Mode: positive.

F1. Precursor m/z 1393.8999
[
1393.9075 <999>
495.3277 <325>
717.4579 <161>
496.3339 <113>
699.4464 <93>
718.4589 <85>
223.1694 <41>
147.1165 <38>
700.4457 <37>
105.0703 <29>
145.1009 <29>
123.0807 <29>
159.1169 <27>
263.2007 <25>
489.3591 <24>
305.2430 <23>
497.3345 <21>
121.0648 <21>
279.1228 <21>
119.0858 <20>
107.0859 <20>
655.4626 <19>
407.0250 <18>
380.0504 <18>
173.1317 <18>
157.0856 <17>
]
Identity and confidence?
Low-mass fragments fit 119.0858 C9H11+, 107.0859 C8H11+, 105.0703 C8H9+. Formula: undetermined. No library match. tR 1266 s.

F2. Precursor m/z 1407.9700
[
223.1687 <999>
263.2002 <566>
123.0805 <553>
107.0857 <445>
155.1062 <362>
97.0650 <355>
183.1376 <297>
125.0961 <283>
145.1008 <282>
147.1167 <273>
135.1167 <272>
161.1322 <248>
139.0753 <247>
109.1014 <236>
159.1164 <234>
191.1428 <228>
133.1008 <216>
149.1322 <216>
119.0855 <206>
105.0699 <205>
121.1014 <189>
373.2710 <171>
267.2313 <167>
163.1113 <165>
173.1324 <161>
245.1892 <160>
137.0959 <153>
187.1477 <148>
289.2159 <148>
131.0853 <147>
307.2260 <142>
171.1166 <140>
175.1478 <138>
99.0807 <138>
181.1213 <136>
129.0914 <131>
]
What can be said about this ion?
Best ion formula, uncertain: C78H136NO20+. The selected precursor is its M+1 isotope peak. (p = 0.81). tR 1266 s.

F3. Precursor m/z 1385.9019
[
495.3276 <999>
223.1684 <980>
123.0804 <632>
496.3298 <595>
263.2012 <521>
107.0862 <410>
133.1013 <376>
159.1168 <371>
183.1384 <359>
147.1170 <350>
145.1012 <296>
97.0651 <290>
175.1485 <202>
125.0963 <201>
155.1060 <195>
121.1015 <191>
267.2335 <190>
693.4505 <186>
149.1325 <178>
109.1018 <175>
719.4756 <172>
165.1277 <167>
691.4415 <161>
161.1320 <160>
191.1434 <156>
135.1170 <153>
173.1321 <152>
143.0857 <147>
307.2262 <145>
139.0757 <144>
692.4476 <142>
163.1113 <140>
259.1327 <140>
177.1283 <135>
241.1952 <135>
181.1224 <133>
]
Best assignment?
Ion C76H130NaO20+, likely [M+Na]+ of C76H130O20; structure open. Another ion of the same compound would help confirm this. (p = 0.72). tR 1267 s.
Peak formulas, by exact mass: 97.0651 C6H9O+; 107.0862 C8H11+; 109.1018 C8H13+; 139.0757 C8H11O2+; 143.0857 C11H11+; 165.1277 C11H17O+; 177.1283 C12H17O+; 181.1224 C11H17O2+; 241.1952 C18H25+; 307.2262 C17H32NaO3+

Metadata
Organism or sample type: Theonella swinhoei
MS platform: Q Exactive
Preparation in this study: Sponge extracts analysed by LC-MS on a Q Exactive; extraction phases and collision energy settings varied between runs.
Method: stepped collision energy
Title: Theonella swinhoei (white chemotype)
